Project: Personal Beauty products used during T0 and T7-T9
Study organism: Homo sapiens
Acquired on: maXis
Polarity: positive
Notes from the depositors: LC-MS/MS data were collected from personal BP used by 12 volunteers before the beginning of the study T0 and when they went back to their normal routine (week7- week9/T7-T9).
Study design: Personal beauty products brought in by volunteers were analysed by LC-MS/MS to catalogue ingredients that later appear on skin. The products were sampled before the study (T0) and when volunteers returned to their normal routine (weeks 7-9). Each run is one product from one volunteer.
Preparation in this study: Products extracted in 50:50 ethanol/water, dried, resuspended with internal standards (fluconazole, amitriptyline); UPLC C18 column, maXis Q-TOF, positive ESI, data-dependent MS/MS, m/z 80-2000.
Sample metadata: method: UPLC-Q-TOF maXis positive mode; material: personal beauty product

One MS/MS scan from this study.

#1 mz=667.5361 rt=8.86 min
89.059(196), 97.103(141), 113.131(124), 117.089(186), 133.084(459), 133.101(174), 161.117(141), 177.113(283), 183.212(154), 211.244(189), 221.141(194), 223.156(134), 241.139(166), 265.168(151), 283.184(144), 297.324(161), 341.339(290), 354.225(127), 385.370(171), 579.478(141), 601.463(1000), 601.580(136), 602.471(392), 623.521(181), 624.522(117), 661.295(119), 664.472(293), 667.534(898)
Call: Tentative composition C36H75O10+.
